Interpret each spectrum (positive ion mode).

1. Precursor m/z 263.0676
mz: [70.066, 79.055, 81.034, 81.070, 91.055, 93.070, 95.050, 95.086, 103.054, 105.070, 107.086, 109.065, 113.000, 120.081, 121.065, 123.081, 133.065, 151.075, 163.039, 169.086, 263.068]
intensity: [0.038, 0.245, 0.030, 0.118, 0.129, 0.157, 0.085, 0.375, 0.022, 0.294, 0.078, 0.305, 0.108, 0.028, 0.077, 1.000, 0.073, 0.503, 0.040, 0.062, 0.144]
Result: Tentative composition C10H16O6P+. (p = 0.51). Eluted at 9.1 min.
Chance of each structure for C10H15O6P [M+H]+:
- COP1(=O)OCC2COC(=O)C2=C(C(C)C)O1 0.13
- CCCC1=C2C(=O)OCC2COP(=O)(OC)O1 0.03
- none of these 0.84
Peak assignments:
- m/z 263.068 C10H16O6P+ precursor
- m/z 169.086 C9H13O3+ (loss of CH3O3P)
- m/z 163.039 C9H7O3+ (loss of CH9O3P)
- m/z 151.075 C9H11O2+ (loss of CH5O4P)
- m/z 133.065 C9H9O+ (loss of CH7O5P)
- m/z 123.081 C8H11O+ (loss of C2H5O5P)
- m/z 121.065 C8H9O+ (loss of C2H7O5P)
- m/z 113.000 CH6O4P+ (loss of C9H10O2)
- m/z 109.065 C7H9O+ (loss of C3H7O5P)
- m/z 107.086 C8H11+ (loss of C2H5O6P)
- m/z 105.070 C8H9+ (loss of C2H7O6P)
- m/z 95.086 C7H11+ (loss of C3H5O6P)
- m/z 95.050 C6H7O+ (loss of C4H9O5P)
- m/z 93.070 C7H9+ (loss of C3H7O6P)
- m/z 91.055 C7H7+ (loss of C3H9O6P)
- m/z 81.070 C6H9+ (loss of C4H7O6P)
- m/z 79.055 C6H7+ (loss of C4H9O6P)

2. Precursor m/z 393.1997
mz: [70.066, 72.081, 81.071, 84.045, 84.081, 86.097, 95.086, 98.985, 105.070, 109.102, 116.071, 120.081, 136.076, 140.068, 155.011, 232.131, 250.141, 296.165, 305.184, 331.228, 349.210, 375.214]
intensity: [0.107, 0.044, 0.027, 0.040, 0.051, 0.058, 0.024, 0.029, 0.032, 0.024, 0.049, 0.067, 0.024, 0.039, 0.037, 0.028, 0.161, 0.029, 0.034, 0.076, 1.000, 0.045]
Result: C18H30N2NaO6+; most likely C18H30N2O6 as [M+Na]+. No structure assigned. Class: Carboxylic acids and derivatives. (p = 0.74). Eluted at 9.1 min.
Peak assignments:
- m/z 349.210 C17H30N2NaO4+ (loss of CO2)
- m/z 120.081 C8H10N+
- m/z 116.071 C5H10NO2+
- m/z 86.097 C5H12N+
- m/z 84.081 C5H10N+
- m/z 84.045 C4H6NO+
- m/z 72.081 C4H10N+
- m/z 70.066 C4H8N+

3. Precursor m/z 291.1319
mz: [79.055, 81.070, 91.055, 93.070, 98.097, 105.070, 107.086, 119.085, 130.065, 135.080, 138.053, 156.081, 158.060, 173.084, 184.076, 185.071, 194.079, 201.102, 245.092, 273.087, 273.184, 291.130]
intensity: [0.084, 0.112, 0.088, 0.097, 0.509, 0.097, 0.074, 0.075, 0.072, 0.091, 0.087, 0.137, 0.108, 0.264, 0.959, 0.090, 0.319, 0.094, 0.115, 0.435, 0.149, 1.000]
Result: By mass alone: 156.081 C11H10N+, 135.080 C9H11O+, 119.085 C9H11+, 107.086 C8H11+, 105.070 C8H9+, 98.097 C6H12N+, 93.070 C7H9+, 91.055 C7H7+, 81.070 C6H9+, 79.055 C6H7+. Eluted at 9.1 min.

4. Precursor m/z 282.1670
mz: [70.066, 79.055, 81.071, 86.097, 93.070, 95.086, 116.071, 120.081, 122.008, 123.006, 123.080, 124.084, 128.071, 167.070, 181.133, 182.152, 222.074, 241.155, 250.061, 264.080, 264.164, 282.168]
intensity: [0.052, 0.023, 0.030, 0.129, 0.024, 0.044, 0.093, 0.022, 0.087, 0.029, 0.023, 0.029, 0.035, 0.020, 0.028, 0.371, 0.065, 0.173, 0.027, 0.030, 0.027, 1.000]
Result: By mass alone: 128.071 C6H10NO2+, 116.071 C5H10NO2+, 95.086 C7H11+, 86.097 C5H12N+, 79.055 C6H7+, 70.066 C4H8N+. Possible markers: 86.097 (leucine or isoleucine immonium). Eluted at 9.2 min.

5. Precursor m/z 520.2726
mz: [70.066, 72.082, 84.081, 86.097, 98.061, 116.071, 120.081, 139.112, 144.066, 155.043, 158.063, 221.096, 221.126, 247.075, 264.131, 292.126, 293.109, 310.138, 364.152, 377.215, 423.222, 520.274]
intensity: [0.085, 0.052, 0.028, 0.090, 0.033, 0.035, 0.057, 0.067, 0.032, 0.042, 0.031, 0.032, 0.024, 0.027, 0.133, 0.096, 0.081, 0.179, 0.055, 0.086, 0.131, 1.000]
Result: By mass alone: 144.066 C6H10NO3+, 139.112 C9H15O+, 120.081 C8H10N+, 116.071 C5H10NO2+, 98.061 C5H8NO+, 86.097 C5H12N+, 84.081 C5H10N+, 70.066 C4H8N+. Possible markers: 120.081 (phenylalanine immonium), 86.097 (leucine or isoleucine immonium), 84.081 (lysine or pipecolate immonium). Eluted at 9.2 min.

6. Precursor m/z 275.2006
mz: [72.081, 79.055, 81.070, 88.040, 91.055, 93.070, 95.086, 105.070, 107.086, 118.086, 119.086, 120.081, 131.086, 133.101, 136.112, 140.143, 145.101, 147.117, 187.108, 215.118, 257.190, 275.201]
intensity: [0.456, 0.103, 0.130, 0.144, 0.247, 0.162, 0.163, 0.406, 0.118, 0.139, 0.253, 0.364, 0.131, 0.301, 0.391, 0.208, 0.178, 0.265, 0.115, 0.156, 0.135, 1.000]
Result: Mass differences fit H2O to 257.190. By mass alone: 147.117 C11H15+, 145.101 C11H13+, 140.143 C9H18N+, 133.101 C10H13+, 131.086 C10H11+, 119.086 C9H11+, 107.086 C8H11+, 105.070 C8H9+, 95.086 C7H11+, 93.070 C7H9+, 91.055 C7H7+, 81.070 C6H9+, 79.055 C6H7+, 72.081 C4H10N+. Possible markers: 91.055 (benzyl or tropylium). Eluted at 9.2 min.

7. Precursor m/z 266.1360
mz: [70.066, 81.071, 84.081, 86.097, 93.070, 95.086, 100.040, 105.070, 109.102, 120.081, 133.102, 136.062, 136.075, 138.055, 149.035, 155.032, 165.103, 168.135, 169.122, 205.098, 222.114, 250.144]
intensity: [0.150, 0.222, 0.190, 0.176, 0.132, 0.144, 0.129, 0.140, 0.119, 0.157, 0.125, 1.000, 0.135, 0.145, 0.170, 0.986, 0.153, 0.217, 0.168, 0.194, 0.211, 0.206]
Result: C12H21NNaO4+; most likely C12H21NO4 as [M+Na]+. No structure assigned. Class: Carboxylic acids and derivatives. A better scan would help confirm this. (p = 0.84). Eluted at 9.2 min.
Peak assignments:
- m/z 169.122 C10H17O2+ (loss of C2H4NNaO2)
- m/z 168.135 C8H19NNaO+ (loss of C4H2O3)
- m/z 155.032 C5H8NaO4+ (loss of C7H13N)
- m/z 138.055 C7H8NO2+ (loss of C5H13NaO2)
- m/z 136.075 C8H10NO+ (loss of C4H11NaO3)
- m/z 133.102 C10H13+ (loss of C2H8NNaO4)
- m/z 120.081 C8H10N+ (loss of C4H11NaO4)
- m/z 109.102 C8H13+ (loss of C4H8NNaO4)
- m/z 105.070 C8H9+ (loss of C4H12NNaO4)
- m/z 100.040 C4H6NO2+ (loss of C8H15NaO2)
- m/z 95.086 C7H11+ (loss of C5H10NNaO4)
- m/z 93.070 C7H9+ (loss of C5H12NNaO4)
- m/z 86.097 C5H12N+ (loss of C7H9NaO4)
- m/z 84.081 C5H10N+ (loss of C7H11NaO4)
- m/z 81.071 C6H9+ (loss of C6H12NNaO4)
- m/z 70.066 C4H8N+ (loss of C8H13NaO4)

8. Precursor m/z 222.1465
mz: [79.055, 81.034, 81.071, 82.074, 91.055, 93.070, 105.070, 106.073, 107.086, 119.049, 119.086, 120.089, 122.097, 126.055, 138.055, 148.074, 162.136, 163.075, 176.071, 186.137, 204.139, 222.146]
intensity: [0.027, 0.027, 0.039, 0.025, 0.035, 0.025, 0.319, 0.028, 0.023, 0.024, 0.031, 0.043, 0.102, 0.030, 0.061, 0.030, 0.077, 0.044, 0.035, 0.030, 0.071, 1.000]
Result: C11H21NNaO2+; most likely C11H21NO2 as [M+Na]+. No structure assigned. Another ion of the same compound would help confirm this. (p = 0.80). Eluted at 9.2 min.
Peak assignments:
- m/z 222.146 C11H21NNaO2+ precursor
- m/z 148.074 C7H11NNaO+ (loss of C4H10O)
- m/z 122.097 C8H12N+ (loss of C3H9NaO2)
- m/z 119.086 C9H11+ (loss of C2H10NNaO2)
- m/z 107.086 C8H11+ (loss of C3H10NNaO2)
- m/z 105.070 C8H9+ (loss of C3H12NNaO2)
- m/z 93.070 C7H9+ (loss of C4H12NNaO2)
- m/z 91.055 C7H7+ (loss of C4H14NNaO2)
- m/z 81.071 C6H9+ (loss of C5H12NNaO2)
- m/z 81.034 C5H5O+ (loss of C6H16NNaO)
- m/z 79.055 C6H7+ (loss of C5H14NNaO2)

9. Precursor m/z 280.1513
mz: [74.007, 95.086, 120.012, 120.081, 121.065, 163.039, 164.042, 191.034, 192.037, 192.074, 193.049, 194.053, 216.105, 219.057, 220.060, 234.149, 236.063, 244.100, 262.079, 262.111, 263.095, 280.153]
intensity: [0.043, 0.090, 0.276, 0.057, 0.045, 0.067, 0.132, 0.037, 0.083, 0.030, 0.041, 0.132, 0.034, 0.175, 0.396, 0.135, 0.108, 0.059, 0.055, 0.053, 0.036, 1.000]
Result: By mass alone: 95.086 C7H11+. Eluted at 9.2 min.

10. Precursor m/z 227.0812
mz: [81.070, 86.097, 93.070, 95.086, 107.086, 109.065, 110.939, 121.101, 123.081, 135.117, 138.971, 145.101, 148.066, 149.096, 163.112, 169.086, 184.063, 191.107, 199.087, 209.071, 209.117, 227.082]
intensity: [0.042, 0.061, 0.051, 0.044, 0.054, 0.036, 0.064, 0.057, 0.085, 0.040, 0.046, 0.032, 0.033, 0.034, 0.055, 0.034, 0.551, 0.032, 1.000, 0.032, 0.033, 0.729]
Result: C13H11N2O2+; most likely C13H10N2O2 as [M+H]+. No structure assigned. (p = 0.84). Eluted at 9.2 min.
Peak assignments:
- m/z 227.082 C13H11N2O2+ precursor
- m/z 199.087 C12H11N2O+ (loss of CO)
- m/z 184.063 C11H8N2O+•

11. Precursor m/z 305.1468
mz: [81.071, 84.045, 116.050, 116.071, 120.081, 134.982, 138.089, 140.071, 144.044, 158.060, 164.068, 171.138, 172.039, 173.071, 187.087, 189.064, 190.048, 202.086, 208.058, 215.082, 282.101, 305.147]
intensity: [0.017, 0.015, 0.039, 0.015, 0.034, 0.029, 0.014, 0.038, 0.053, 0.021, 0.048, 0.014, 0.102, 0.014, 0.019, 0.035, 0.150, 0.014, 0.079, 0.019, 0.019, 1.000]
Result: By mass alone: 140.071 C7H10NO2+, 120.081 C8H10N+, 116.071 C5H10NO2+, 84.045 C4H6NO+, 81.071 C6H9+. Possible markers: 120.081 (phenylalanine immonium). Eluted at 9.3 min.

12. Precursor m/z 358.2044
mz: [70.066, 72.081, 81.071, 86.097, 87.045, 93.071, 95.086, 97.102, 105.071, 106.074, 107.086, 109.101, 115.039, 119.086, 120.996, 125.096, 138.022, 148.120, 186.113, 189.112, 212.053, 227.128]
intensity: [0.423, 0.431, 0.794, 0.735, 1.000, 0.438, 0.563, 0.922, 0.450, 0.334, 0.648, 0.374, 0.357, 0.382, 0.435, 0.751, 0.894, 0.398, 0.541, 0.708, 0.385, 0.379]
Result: Candidate ion formulas, none certain: C18H32NO4S+, score 0.88. The first would be C18H31NO4S as [M+H]+. Under C18H32NO4S+: fragments: 227.128 C12H19O4+, 189.112 C9H17O4+, 186.113 C9H16NO3+, 138.022 C3H8NO3S+, 125.096 C8H13O+, 120.996 C3H5O3S+, 119.086 C9H11+, 115.039 C5H7O3+, 109.101 C8H13+, 107.086 C8H11+, 105.071 C8H9+, 97.102 C7H13+, 95.086 C7H11+, 93.071 C7H9+, 87.045 C4H7O2+, 86.097 C5H12N+, 81.071 C6H9+, 72.081 C4H10N+, 70.066 C4H8N+. Eluted at 9.3 min.

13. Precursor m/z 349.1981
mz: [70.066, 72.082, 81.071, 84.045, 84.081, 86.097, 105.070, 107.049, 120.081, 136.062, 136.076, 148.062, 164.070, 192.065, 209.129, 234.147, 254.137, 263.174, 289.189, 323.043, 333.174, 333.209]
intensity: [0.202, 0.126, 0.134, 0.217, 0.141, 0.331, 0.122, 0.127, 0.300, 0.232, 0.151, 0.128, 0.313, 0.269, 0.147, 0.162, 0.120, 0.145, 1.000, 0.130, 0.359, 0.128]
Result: By mass alone: 148.062 C6H6N5+, 136.076 C8H10NO+, 136.062 C5H6N5+, 120.081 C8H10N+, 107.049 C7H7O+, 105.070 C8H9+, 86.097 C5H12N+, 84.081 C5H10N+, 84.045 C4H6NO+, 81.071 C6H9+, 70.066 C4H8N+. Possible markers: 136.076 (tyrosine immonium), 136.062 (protonated adenine), 120.081 (phenylalanine immonium). Eluted at 9.3 min.

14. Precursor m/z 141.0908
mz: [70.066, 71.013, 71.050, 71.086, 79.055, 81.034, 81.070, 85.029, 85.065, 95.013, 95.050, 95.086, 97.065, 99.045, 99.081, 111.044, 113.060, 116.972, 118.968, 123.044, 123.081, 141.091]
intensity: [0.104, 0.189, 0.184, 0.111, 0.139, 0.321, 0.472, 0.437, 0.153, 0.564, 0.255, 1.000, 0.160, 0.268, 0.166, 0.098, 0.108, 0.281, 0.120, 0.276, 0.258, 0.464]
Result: Mass differences fit C3H6 to 99.045, CH2O2 to 95.086, C4H8 to 85.029, C2H4O2 to 81.070. By mass alone: 123.081 C8H11O+, 113.060 C6H9O2+, 111.044 C6H7O2+, 99.081 C6H11O+, 99.045 C5H7O2+, 97.065 C6H9O+, 95.086 C7H11+, 95.050 C6H7O+, 85.065 C5H9O+, 85.029 C4H5O2+, 81.070 C6H9+, 81.034 C5H5O+, 79.055 C6H7+, 71.086 C5H11+, 71.050 C4H7O+, 71.013 C3H3O2+. Eluted at 9.3 min.

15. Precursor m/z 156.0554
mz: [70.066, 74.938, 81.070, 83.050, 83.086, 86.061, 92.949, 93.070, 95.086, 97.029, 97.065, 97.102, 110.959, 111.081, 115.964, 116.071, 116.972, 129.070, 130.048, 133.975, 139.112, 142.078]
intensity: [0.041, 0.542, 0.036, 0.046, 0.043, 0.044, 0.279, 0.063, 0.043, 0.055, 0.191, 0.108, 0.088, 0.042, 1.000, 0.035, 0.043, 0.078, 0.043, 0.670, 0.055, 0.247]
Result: By mass alone: 97.029 C5H5O2+, 93.070 C7H9+. Eluted at 9.4 min.

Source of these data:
Source: Streptomyces clavuligerus
Mass spectrometer: Q Exactive
Extract: methanol
Genotype: nocE overexpression
Title: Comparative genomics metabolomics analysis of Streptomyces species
